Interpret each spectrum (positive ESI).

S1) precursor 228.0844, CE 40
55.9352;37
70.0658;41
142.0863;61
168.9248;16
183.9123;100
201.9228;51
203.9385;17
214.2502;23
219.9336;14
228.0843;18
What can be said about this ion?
Small ions: 70.0658 C4H8N+. Formula: undetermined. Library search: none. The spectrum may be mixed. RT 4.6 min.

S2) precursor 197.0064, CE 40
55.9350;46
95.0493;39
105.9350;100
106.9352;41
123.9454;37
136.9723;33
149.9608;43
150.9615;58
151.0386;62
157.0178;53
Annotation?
Formula: undetermined. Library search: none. The spectrum may be mixed. RT 4.6 min.

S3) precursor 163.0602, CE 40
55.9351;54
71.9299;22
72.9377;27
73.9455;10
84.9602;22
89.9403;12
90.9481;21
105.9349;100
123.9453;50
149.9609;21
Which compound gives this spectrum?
Reads as inorganic or metal-containing ion. Possibly formed in the source. The spectrum may be mixed. RT 4.6 min.

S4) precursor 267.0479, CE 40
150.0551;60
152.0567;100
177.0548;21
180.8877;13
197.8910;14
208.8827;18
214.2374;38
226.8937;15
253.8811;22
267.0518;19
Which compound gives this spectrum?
Ion formula probably C10H12NaO7+. Another ion of the same compound would help confirm this. Much of the strong signal is not assigned to this ion. The spectrum may be mixed. RT 4.6 min.

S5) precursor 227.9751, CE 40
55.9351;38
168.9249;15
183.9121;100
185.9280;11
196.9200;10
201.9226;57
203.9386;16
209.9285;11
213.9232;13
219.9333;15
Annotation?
Reads as inorganic or metal-containing ion. The spectrum may be mixed. RT 4.6 min.

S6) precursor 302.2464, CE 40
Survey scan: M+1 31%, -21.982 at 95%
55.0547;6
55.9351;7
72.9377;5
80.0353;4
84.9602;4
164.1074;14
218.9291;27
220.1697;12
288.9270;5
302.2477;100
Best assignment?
Ion formula probably C20H32NO+. A better scan would help confirm this. RT 4.6 min.

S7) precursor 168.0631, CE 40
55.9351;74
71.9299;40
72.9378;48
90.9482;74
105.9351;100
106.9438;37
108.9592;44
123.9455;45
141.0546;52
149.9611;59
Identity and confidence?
Reads as inorganic or metal-containing ion. The spectrum may be mixed. RT 4.6 min.

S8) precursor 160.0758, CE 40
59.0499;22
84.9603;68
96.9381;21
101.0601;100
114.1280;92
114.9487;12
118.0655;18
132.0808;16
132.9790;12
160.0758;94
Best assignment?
Ion formula probably C10H10NO+. Possibly formed in the source. Much of the strong signal is not assigned to this ion. The spectrum may be mixed. RT 4.6 min.

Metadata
Source: Triticum aestivum
MS platform: Thermo Q Exactive HF-X Orbitrap
Run details: material: grain; extract: 80% methanol; strain: Zhengmai 7698; method: positive polarity, C18; sample source: wheat grains; chromatography: Reversed phase; Thermo Hypersil GOLD C18 (100 x 2.1mm, 1.9um)
Study: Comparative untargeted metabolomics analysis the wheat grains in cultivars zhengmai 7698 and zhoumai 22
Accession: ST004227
